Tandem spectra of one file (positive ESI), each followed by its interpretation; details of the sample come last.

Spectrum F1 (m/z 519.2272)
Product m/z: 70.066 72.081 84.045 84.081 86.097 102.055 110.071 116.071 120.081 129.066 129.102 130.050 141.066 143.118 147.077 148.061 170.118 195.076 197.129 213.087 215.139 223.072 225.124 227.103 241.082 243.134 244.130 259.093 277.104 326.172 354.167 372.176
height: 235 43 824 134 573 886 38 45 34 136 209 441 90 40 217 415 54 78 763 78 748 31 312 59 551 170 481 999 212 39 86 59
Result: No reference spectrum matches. Formula: undetermined. Fragments with one fitting formula: 170.118 C9H16NO2+, 148.061 C5H10NO4+, 147.077 C5H11N2O3+, 141.066 C6H9N2O2+, 130.050 C5H8NO3+, 129.102 C6H13N2O+, 129.066 C5H9N2O2+, 102.055 C4H8NO2+, 86.097 C5H12N+, 84.081 C5H10N+, 84.045 C4H6NO+, 70.066 C4H8N+. Often a marker: 86.097 (leucine or isoleucine immonium), 84.045 (glutamate or glutamine fragment), 70.066 (proline immonium); isomers are possible. tR 1.1 min.

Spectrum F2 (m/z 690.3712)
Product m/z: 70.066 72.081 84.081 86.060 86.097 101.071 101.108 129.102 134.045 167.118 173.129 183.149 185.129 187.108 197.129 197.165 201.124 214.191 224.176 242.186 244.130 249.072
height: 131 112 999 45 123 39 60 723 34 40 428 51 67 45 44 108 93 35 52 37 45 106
ion: [C4H8N+] [C4H10N+] [C5H10N+] [C4H8NO+] [C5H12N+] - [C5H13N2+] [C6H13N2O+] - - [C8H17N2O2+] [C10H19N2O+] [C9H17N2O2+] [C8H15N2O3+] [C10H17N2O2+] [C11H21N2O+] [C9H17N2O3+] - [C12H22N3O+] - [C10H18N3O4+] [C8H13N2O7+]
Result: Tentative composition C29H52N7O12+. tR 1.1 min.

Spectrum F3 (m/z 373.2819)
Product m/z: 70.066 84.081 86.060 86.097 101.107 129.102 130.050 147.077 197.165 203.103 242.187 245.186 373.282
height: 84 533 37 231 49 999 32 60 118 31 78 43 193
ion: [C4H8N+] [C5H10N+] - [C5H12N+] [C5H13N2+] [C6H13N2O+] - [C5H11N2O3+] [C11H21N2O+] - [C12H24N3O2+] [C12H25N2O3+] [C18H37N4O4+ (precursor)]
Result: [M+H]+ of C18H36N4O4; a weak lead is Leu-Lys-Leu, CC(C)CC(N)C(=O)NC(CCCCN)C(=O)NC(CC(C)C)C(=O)O or something close to it. Class: Polypeptides. tR 1.1 min.

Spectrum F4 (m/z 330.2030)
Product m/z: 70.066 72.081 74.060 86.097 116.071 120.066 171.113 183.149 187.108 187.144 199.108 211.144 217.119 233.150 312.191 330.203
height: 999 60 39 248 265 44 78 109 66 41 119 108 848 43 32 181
ion: [C4H8N+] [C4H10N+] - [C5H12N+] [C5H10NO2+] [C4H10NO3+] [C8H15N2O2+] [C10H19N2O+] [C8H15N2O3+] [C9H19N2O2+] [C9H15N2O3+] [C11H19N2O2+] [C9H17N2O4+] [C10H21N2O4+] - [C15H28N3O5+ (precursor)]
Result: [M+H]+ of C15H27N3O5; a weak lead is Ile-Pro-Thr, CCC(C)C(N)C(=O)N1CCCC1C(=O)NC(C(=O)O)C(C)O or something close to it. tR 1.1 min.
Ranked candidates for C15H27N3O5 [M+H]+: Ile-Pro-Thr, CCC(C)C(N)C(=O)N1CCCC1C(=O)NC(C(=O)O)C(C)O 0.60 | Leu-Pro-Thr, CC(C)CC(N)C(=O)N1CCCC1C(=O)NC(C(=O)O)C(C)O 0.12 | none of these 0.28

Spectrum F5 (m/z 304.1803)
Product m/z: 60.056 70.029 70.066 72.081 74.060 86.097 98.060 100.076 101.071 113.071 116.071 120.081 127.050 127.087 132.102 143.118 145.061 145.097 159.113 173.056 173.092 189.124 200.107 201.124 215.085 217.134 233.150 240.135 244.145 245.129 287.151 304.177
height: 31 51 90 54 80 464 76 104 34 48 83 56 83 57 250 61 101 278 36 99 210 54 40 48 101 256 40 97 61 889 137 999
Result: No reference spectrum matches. Formula: undetermined. Fragments with one fitting formula: 145.097 C6H13N2O2+, 143.118 C7H15N2O+, 132.102 C6H14NO2+, 127.087 C6H11N2O+, 127.050 C5H7N2O2+, 120.081 C8H10N+, 116.071 C5H10NO2+, 113.071 C5H9N2O+, 100.076 C5H10NO+, 98.060 C5H8NO+, 86.097 C5H12N+, 74.060 C3H8NO+, 72.081 C4H10N+, 70.066 C4H8N+, 70.029 C3H4NO+. Often a marker: 86.097 (leucine or isoleucine immonium); isomers are possible. tR 1.2 min.

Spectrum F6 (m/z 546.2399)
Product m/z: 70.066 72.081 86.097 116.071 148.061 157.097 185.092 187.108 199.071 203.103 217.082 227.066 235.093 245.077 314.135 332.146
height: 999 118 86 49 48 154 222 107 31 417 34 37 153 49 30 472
ion: [C4H8N+] [C4H10N+] [C5H12N+] [C5H10NO2+] [C5H10NO4+] [C7H13N2O2+] [C8H13N2O3+] [C8H15N2O3+] - [C8H15N2O4+] - - [C8H15N2O6+] [C9H13N2O6+] - [C13H22N3O7+]
Result: Tentative composition C22H36N5O11+. The call may need more than this one scan. tR 1.2 min.
Ranked candidates for C22H35N5O11 [M+H]+: CC(C)C(NC(=O)C(N)CC(=O)O)C(=O)N1CCCC1C(=O)NC(CO)C(=O)NC(CCC(=O)O)C(=O)O (in silico) 0.12 | none of these 0.88

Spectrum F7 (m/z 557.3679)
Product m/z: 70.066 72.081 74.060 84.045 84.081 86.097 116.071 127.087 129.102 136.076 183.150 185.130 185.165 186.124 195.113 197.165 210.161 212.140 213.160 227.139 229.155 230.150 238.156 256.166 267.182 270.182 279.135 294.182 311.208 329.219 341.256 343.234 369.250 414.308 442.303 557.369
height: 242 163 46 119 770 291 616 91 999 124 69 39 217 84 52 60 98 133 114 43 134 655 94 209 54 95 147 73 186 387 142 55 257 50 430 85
ion: [C4H8N+] [C4H10N+] [C3H8NO+] [C4H6NO+] [C5H10N+] [C5H12N+] [C5H10NO2+] [C6H11N2O+] [C6H13N2O+] [C8H10NO+] [C10H19N2O+] - [C10H21N2O+] [C8H16N3O2+] [C10H15N2O2+] [C11H21N2O+] [C11H20N3O+] [C10H18N3O2+] [C11H21N2O2+] [C11H19N2O3+] [C11H21N2O3+] [C10H20N3O3+] [C12H20N3O2+] [C12H22N3O3+] [C13H23N4O2+] [C13H24N3O3+] - [C15H24N3O3+] - [C15H29N4O4+] [C17H33N4O3+] [C16H31N4O4+] [C18H33N4O4+] [C20H40N5O4+] [C21H40N5O5+] [C26H49N6O7+ (precursor)]
Result: [M+H]+ of C26H48N6O7; a weak lead is CCC(C)C(NC(=O)C(NC(=O)C(CCCCN)NC(=O)C(N)C(C)O)C(C)C)C(=O)N1CCCC1C(=O)O or something close to it. tR 1.2 min.
Ranked candidates for C26H48N6O7 [M+H]+: CCC(C)C(NC(=O)C(NC(=O)C(CCCCN)NC(=O)C(N)C(C)O)C(C)C)C(=O)N1CCCC1C(=O)O 0.14 | none of these 0.86

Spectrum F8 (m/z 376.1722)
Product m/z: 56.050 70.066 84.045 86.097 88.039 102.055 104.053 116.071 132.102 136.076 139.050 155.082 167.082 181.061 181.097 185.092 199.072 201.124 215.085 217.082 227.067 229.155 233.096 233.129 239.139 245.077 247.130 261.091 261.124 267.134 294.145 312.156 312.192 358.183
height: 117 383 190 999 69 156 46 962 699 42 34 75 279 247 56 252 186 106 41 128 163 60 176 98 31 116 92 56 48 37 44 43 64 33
ion: [C3H6N+] [C4H8N+] [C4H6NO+] [C5H12N+] [C3H6NO2+] [C4H8NO2+] - [C5H10NO2+] [C6H14NO2+] [C8H10NO+] - [C7H11N2O2+] [C8H11N2O2+] [C8H9N2O3+] [C9H13N2O2+] [C8H13N2O3+] [C8H11N2O4+] [C9H17N2O3+] - [C8H13N2O5+] [C9H11N2O5+] [C11H21N2O3+] - [C13H17N2O2+] - [C9H13N2O6+] [C10H19N2O5+] - [C14H17N2O3+] - [C14H20N3O4+] [C14H22N3O5+] - -
Result: [M+H]+ of C15H25N3O8; a weak lead is Glu-Asp-Ile, CCC(C)C(NC(=O)C(CC(=O)O)NC(=O)C(N)CCC(=O)O)C(=O)O or something close to it. Class: Polypeptides. tR 1.2 min.
Ranked candidates for C15H25N3O8 [M+H]+: Glu-Asp-Ile, CCC(C)C(NC(=O)C(CC(=O)O)NC(=O)C(N)CCC(=O)O)C(=O)O 0.27 | Glu-Asp-Leu, CC(C)CC(NC(=O)C(CC(=O)O)NC(=O)C(N)CCC(=O)O)C(=O)O 0.08 | none of these 0.65

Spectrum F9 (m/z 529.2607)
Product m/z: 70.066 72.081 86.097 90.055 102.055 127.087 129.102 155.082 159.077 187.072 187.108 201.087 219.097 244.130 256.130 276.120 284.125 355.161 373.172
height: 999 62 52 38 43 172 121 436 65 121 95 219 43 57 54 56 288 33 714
ion: [C4H8N+] [C4H10N+] [C5H12N+] - [C4H8NO2+] [C6H11N2O+] [C6H13N2O+] [C7H11N2O2+] [C6H11N2O3+] [C7H11N2O4+] [C8H15N2O3+] [C8H13N2O4+] [C8H15N2O5+] [C10H18N3O4+] [C11H18N3O4+] [C10H18N3O6+] [C12H18N3O5+] - [C15H25N4O7+]
Result: Ion C22H37N6O9+, likely [M+H]+ of C22H36N6O9; structure open. tR 1.2 min.

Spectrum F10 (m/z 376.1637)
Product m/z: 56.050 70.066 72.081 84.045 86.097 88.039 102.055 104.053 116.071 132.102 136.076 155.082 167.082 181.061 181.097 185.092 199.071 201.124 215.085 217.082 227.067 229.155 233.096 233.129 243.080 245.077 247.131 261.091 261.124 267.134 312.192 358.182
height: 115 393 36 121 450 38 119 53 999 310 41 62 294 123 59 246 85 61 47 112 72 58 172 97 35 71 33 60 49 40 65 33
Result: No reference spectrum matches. Formula: undetermined. Fragments with one fitting formula: 167.082 C8H11N2O2+, 155.082 C7H11N2O2+, 132.102 C6H14NO2+, 116.071 C5H10NO2+, 102.055 C4H8NO2+, 86.097 C5H12N+, 84.045 C4H6NO+, 70.066 C4H8N+, 56.050 C3H6N+. Often a marker: 86.097 (leucine or isoleucine immonium), 70.066 (proline immonium); isomers are possible. tR 1.3 min.

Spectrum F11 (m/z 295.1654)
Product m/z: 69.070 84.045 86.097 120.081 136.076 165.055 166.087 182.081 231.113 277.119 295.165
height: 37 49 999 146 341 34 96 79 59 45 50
ion: - [C4H6NO+] [C5H12N+] [C8H10N+] [C8H10NO+] - [C9H12NO2+] [C9H12NO3+] [C13H15N2O2+] - [C15H23N2O4+ (precursor)]
Result: [M+H]+ of C15H22N2O4; a weak lead is H-Leu-Tyr-OH, CC(C)CC(N)C(=O)NC(Cc1ccc(O)cc1)C(=O)O or something close to it. Class: Carboxylic acids and derivatives. tR 1.3 min.
Ranked candidates for C15H22N2O4 [M+H]+: H-Leu-Tyr-OH, CC(C)CC(N)C(=O)NC(Cc1ccc(O)cc1)C(=O)O 0.56 | Ile-Tyr, CCC(C)C(N)C(=O)NC(Cc1ccc(O)cc1)C(=O)O 0.11 | none of these 0.33

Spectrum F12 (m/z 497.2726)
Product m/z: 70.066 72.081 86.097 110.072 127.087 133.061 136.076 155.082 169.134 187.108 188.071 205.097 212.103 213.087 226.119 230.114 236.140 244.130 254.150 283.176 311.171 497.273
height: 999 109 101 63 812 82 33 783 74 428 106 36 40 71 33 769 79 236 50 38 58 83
ion: [C4H8N+] [C4H10N+] [C5H12N+] [C5H8N3+] [C6H11N2O+] [C4H9N2O3+] - [C7H11N2O2+] [C9H17N2O+] [C8H15N2O3+] [C11H10NO2+] - [C9H14N3O3+] [C9H13N2O4+] - [C9H16N3O4+] [C12H18N3O2+] [C10H18N3O4+] [C12H20N3O3+] - [C14H23N4O4+] [C22H37N6O7+ (precursor)]
Result: [M+H]+ of C22H36N6O7; a weak lead is CCC(C)C(NC(=O)C1CCCN1C(=O)CN)C(=O)N1CCCC1C(=O)NC(CC(N)=O)C(=O)O or something close to it. Class: Polypeptides. This scan alone may not settle the call. tR 1.3 min.
Ranked candidates for C22H36N6O7 [M+H]+: CCC(C)C(NC(=O)C1CCCN1C(=O)CN)C(=O)N1CCCC1C(=O)NC(CC(N)=O)C(=O)O 0.18 | CC(C)CC(NC(=O)C1CCCN1C(=O)CN)C(=O)N1CCCC1C(=O)NC(CC(N)=O)C(=O)O (in silico) 0.05 | none of these 0.77

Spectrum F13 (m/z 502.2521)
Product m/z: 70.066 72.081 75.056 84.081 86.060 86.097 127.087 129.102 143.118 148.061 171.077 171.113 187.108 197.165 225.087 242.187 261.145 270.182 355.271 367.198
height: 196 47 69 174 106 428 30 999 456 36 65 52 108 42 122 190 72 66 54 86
ion: [C4H8N+] [C4H10N+] [C2H7N2O+] [C5H10N+] [C4H8NO+] [C5H12N+] - [C6H13N2O+] [C7H15N2O+] - [C7H11N2O3+] [C8H15N2O2+] [C8H15N2O3+] [C11H21N2O+] [C10H13N2O4+] [C12H24N3O2+] [C11H21N2O5+] [C13H24N3O3+] [C18H35N4O3+] -
Result: Ion C21H36N5O9+, likely [M+H]+ of C21H35N5O9; structure open. This scan alone may not settle the call. tR 1.3 min.

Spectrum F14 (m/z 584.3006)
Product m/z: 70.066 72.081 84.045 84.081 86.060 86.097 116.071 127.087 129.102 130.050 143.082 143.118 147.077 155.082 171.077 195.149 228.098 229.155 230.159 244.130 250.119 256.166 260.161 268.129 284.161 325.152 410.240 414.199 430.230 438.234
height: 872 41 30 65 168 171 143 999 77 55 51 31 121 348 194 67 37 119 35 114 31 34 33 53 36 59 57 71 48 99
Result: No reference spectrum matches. Formula: undetermined. Fragments with one fitting formula: 171.077 C7H11N2O3+, 155.082 C7H11N2O2+, 147.077 C5H11N2O3+, 143.082 C6H11N2O2+, 130.050 C5H8NO3+, 129.102 C6H13N2O+, 127.087 C6H11N2O+, 116.071 C5H10NO2+, 86.097 C5H12N+, 86.060 C4H8NO+, 84.081 C5H10N+, 70.066 C4H8N+. Often a marker: 86.097 (leucine or isoleucine immonium), 70.066 (proline immonium); isomers are possible. tR 1.3 min.

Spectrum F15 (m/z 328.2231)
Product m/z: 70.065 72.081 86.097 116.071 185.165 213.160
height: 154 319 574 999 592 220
ion: [C4H8N+] [C4H10N+] [C5H12N+] [C5H10NO2+] [C10H21N2O+] [C11H21N2O2+]
Result: [M+H]+ of C16H29N3O4; a weak lead is Leu-Val-Pro, CC(C)CC(N)C(=O)NC(C(=O)N1CCCC1C(=O)O)C(C)C or something close to it. Class: Carboxylic acids and derivatives. tR 1.3 min.
Ranked candidates for C16H29N3O4 [M+H]+: Ile-Val-Pro, CCC(C)C(N)C(=O)NC(C(=O)N1CCCC1C(=O)O)C(C)C 0.10 | Val-Ile-Pro, CCC(C)C(NC(=O)C(N)C(C)C)C(=O)N1CCCC1C(=O)O 0.08 | Leu-Val-Pro, CC(C)CC(N)C(=O)NC(C(=O)N1CCCC1C(=O)O)C(C)C 0.06 | Val-Leu-Pro, CC(C)CC(NC(=O)C(N)C(C)C)C(=O)N1CCCC1C(=O)O 0.04 | none of these 0.72

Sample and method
Organism: Bacteroides thetaiotaomicron
Acquired on: Q Exactive
Preparation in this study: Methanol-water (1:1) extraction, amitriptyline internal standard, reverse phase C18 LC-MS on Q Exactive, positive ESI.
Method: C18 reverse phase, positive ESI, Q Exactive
Dose: 100 uL
Extract: methanol-water (1:1)
Treatment: none (BHI only)
Material: culture supernatant
Time: 0 h
Medium: diluted BHI
Setting: anaerobic
Strain: VPI-5482
Project: Bacteroides thetaiotaomicron
Repository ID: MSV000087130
